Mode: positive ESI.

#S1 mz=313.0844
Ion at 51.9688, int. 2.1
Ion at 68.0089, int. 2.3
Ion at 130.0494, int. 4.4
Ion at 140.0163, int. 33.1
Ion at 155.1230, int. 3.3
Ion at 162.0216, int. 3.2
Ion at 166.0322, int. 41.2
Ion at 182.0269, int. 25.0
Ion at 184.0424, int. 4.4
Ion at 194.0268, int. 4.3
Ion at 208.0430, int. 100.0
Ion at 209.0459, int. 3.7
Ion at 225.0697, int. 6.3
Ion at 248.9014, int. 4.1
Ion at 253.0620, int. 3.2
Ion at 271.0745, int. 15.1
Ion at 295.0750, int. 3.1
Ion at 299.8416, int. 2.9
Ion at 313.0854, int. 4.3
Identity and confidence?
Likely Acetaminophen mercapturate, CC(=O)Nc1ccc(O)c(SCC(NC(C)=O)C(=O)O)c1 (C13H16N2O5S, [M+H]+). Likely class: Carboxylic acids and derivatives. RT = 82 s.
Peak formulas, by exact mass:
  130.0494 C5H8NO3+ (loss of C8H9NO2S)
  140.0163 C6H6NOS+ (loss of C7H11NO4)
  166.0322 C8H8NOS+ (loss of C5H9NO4)
  182.0269 C8H8NO2S+ (loss of C5H9NO3)
  184.0424 C8H10NO2S+ (loss of C5H7NO3)
  194.0268 C9H8NO2S+ (loss of C4H9NO3)
  208.0430 C10H10NO2S+ (loss of C3H7NO3)
  225.0697 C10H13N2O2S+ (loss of C3H4O3)
  271.0745 C11H15N2O4S+ (loss of C2H2O)
  313.0854 C13H17N2O5S+ precursor
Ranked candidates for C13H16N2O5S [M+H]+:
  Acetaminophen mercapturate, CC(=O)Nc1ccc(O)c(SCC(NC(C)=O)C(=O)O)c1: 0.75
  something else: 0.25

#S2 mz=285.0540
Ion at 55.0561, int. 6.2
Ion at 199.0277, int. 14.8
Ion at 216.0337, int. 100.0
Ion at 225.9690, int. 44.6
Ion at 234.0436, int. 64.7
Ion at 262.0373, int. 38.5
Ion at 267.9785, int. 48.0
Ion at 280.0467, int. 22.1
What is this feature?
Likely calcium adduct ion: CaC13H13N2O3+. RT = 210 s

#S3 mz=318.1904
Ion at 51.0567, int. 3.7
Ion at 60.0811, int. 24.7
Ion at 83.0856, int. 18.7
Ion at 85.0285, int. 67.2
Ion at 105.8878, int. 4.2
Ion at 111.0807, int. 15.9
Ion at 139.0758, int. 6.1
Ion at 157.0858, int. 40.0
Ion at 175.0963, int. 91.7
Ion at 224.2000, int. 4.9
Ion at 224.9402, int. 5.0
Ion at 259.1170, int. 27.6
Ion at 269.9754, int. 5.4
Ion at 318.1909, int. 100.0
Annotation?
Likely the lipid CAR 8:1;O2 (C15H27NO6, [M+H]+). RT = 138 s.
Peak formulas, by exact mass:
  60.0811 C3H10N+
  83.0856 C6H11+
  85.0285 C4H5O2+
  111.0807 C7H11O+
  139.0758 C8H11O2+ (loss of C7H17NO4)
  157.0858 C8H13O3+ (loss of C7H15NO3)
  175.0963 C8H15O4+ (loss of C7H13NO2)
  259.1170 C12H19O6+ (loss of C3H9N)
  318.1909 C15H28NO6+ precursor

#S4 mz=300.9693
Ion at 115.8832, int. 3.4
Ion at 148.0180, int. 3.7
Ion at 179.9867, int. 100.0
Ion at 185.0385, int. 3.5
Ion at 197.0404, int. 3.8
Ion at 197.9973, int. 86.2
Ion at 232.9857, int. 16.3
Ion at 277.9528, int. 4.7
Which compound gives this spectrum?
Tentative formulas, best first: C8H5N4O5S2+ (58% of fragment height). RT = 132 s

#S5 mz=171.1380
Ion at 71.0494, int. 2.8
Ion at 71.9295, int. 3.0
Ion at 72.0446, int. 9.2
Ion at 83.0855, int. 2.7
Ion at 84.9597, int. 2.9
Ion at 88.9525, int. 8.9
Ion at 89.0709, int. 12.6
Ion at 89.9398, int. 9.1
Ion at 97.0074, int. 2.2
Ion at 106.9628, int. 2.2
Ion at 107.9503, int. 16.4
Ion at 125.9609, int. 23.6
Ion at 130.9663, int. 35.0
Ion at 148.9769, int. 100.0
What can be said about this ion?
Ion formula probably C10H19O2+. This spectrum alone may not be enough to confirm it. Some main peaks are unassigned, so the spectrum may be mixed. RT = 182 s

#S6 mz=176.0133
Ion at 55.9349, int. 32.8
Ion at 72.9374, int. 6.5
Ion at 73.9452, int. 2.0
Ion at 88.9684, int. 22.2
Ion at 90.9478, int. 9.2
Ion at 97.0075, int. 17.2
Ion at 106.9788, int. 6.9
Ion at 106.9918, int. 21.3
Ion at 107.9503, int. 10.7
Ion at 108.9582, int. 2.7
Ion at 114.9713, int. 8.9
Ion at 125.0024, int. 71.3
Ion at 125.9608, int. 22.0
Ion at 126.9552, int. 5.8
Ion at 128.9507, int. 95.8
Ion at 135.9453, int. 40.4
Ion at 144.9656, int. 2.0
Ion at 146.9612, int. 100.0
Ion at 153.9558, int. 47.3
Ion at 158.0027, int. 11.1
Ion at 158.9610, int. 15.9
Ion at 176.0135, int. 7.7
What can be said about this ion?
Precursor loses H2O to 158.0027, C5H8 to 107.9503. RT = 136 s

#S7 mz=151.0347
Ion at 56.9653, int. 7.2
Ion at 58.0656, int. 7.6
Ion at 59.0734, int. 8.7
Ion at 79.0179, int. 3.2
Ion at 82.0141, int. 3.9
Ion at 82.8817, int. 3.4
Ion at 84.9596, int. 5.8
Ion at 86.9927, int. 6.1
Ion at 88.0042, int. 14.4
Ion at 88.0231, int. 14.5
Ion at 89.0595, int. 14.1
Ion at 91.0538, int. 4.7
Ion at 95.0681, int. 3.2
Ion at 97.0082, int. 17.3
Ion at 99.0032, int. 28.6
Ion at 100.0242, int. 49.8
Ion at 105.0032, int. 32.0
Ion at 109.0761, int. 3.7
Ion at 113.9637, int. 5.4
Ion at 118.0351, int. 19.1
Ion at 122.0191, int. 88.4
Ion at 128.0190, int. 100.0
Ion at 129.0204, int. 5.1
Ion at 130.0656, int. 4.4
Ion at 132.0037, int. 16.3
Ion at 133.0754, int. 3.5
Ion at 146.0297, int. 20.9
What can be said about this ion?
Likely magnesium adduct ion: MgC5H7N2O2+. RT = 236 s

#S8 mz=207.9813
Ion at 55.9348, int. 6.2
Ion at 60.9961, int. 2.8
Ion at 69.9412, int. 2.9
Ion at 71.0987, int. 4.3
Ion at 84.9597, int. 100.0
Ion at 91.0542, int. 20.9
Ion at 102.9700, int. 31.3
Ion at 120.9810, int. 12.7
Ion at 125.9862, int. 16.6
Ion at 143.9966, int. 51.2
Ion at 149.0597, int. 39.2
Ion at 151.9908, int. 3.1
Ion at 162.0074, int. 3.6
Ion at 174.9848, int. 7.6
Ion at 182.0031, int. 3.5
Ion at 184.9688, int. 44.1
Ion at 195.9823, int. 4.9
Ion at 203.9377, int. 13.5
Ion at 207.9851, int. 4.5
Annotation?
Likely inorganic or metal-containing ion. RT = 131 s

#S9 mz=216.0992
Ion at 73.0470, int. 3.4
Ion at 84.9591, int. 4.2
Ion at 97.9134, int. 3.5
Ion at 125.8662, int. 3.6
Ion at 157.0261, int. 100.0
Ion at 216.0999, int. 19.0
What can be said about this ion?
C11H15NNaO2+; most likely C11H15NO2 as [M+Na]+. No structure assigned. RT = 171 s.
Peak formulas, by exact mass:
  157.0261 C8H6NaO2+ (loss of C3H9N)
  216.0999 C11H15NNaO2+ precursor

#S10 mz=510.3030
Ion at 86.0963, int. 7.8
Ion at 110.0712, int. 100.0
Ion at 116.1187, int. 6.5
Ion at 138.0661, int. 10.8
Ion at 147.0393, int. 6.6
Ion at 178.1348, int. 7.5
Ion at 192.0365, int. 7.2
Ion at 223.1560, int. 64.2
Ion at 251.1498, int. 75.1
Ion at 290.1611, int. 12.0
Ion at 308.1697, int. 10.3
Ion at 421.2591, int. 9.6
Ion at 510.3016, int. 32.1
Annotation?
Tentatively CC(C)CC(NC(=O)CNC(=O)C(CC(C)C)NC(=O)C(N)Cc1cnc[nH]1)C(=O)NC(C)C(=O)O or a related isomer (C23H39N7O6, [M+H]+). Likely class: Polypeptides. RT = 143 s.
Peak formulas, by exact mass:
  86.0963 C5H12N+
  110.0712 C5H8N3+
  116.1187 C5H14N3+
  138.0661 C6H8N3O+
  147.0393 C4H7N2O4+
  223.1560 C11H19N4O+
  290.1611 C14H20N5O2+
  510.3016 C23H40N7O6+ precursor
Ranked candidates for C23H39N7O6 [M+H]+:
  CC(C)CC(NC(=O)CNC(=O)C(CC(C)C)NC(=O)C(N)Cc1cnc[nH]1)C(=O)NC(C)C(=O)O: 0.16
  CCC(C)C(NC(=O)C(N)Cc1cnc[nH]1)C(=O)NCC(=O)NC(CC(C)C)C(=O)NC(C)C(=O)O (in silico): 0.03
  something else: 0.81

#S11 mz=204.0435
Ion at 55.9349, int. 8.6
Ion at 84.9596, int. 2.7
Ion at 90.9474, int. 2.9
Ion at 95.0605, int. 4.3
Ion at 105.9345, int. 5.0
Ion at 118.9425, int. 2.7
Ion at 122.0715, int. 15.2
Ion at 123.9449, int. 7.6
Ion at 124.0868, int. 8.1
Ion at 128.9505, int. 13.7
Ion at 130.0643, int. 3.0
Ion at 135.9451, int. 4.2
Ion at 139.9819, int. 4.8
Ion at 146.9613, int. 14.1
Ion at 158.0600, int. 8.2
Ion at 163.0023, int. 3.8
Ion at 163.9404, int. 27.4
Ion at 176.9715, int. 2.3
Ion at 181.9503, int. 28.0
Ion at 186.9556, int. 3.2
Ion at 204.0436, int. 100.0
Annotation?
Likely inorganic or metal-containing ion. RT = 151 s

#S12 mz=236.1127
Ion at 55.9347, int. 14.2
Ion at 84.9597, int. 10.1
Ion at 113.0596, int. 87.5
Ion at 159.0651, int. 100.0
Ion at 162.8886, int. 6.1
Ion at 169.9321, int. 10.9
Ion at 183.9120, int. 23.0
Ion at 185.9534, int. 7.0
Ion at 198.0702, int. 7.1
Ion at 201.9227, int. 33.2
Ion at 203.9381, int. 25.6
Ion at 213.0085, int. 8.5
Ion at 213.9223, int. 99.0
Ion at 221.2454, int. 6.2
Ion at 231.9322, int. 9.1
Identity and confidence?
[M+NH4]+ of C9H14O6; best candidate, uncertain: triacetin, CC(=O)OCC(COC(C)=O)OC(C)=O. RT = 224 s

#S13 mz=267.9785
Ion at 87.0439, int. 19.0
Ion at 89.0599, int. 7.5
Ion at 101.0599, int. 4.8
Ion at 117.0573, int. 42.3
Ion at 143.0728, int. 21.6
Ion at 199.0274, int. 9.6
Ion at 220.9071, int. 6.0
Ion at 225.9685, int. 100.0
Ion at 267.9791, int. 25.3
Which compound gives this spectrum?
Precursor loses C2H2O to 225.9685. RT = 202 s

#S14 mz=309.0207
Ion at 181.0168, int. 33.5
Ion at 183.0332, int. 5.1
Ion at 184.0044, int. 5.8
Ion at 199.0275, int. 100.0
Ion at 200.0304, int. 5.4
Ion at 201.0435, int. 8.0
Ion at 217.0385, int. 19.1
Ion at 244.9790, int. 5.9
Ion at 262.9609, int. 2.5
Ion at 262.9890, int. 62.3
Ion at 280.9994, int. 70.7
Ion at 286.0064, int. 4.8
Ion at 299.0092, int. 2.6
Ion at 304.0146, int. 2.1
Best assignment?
Likely calcium adduct ion: CaC11H13N2O4S+. RT = 129 s

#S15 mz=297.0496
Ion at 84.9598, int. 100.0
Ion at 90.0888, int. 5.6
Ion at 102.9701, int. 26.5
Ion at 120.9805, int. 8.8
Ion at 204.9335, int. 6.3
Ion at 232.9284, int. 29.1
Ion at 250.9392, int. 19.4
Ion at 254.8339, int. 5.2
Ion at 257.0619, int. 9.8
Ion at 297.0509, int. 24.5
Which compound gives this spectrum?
Likely inorganic or metal-containing ion. RT = 103 s

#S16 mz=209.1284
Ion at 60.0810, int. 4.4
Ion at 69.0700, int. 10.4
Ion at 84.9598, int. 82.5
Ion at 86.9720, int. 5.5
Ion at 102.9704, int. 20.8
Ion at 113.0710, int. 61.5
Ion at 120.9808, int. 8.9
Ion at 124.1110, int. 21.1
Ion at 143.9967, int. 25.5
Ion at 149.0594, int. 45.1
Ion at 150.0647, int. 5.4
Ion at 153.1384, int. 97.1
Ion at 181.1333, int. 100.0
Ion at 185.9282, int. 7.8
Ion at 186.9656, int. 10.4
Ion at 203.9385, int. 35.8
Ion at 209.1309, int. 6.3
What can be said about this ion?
Ion formula probably C11H17N2O2+. RT = 177 s.
Peak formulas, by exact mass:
  60.0810 C3H10N+ (loss of C8H7NO2)
  69.0700 C5H9+ (loss of C6H8N2O2)
  113.0710 C5H9N2O+ (loss of C6H8O)
  124.1110 C8H14N+ (loss of C3H3NO2)
  149.0594 C9H9O2+ (loss of C2H8N2)
  153.1384 C9H17N2+ (loss of C2O2)
  181.1333 C10H17N2O+ (loss of CO)

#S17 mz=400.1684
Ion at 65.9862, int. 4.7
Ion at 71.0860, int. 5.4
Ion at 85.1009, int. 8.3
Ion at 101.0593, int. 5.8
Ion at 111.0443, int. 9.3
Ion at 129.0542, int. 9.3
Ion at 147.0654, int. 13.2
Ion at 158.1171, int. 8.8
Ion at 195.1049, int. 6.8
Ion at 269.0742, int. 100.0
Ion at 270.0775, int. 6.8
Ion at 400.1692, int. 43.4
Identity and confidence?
Small ions: 111.0443 C6H7O2+, 85.1009 C6H13+, 71.0860 C5H11+. Tentative formulas, best first: C15H27N3NaO8+ (87% of fragment height). RT = 167 s

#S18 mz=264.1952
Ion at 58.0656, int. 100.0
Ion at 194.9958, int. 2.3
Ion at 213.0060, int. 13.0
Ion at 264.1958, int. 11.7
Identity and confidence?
C16H26NO2+; most likely C16H25NO2 as [M+H]+. No structure assigned. RT = 216 s.
Peak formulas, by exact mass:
  58.0656 C3H8N+
  264.1958 C16H26NO2+ precursor
Ranked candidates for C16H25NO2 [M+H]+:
  Tramadol, COc1cccc(C2(O)CCCCC2CN(C)C)c1: 0.27
  Desvenlafaxine, CN(C)CC(c1ccc(O)cc1)C1(O)CCCCC1: 0.03
  something else: 0.70

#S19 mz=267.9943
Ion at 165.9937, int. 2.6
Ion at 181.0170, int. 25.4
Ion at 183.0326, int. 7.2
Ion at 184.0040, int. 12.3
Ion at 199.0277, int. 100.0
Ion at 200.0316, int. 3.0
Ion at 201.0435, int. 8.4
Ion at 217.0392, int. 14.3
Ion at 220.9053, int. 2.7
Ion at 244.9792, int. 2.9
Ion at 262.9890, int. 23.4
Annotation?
Likely metal adduct ion. RT = 129 s

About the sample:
Species: Homo sapiens
Mass spectrometer: Q Exactive
Study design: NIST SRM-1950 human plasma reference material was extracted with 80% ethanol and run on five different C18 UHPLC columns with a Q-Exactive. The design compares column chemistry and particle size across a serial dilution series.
Sample: method: Kinetex 1.3 um C18; material: serum (NIST SRM 1950); extract: 80% ethanol; dose: dilution factor 1
Title: NIST Standard Reference Material Human Serum - Column Comparability
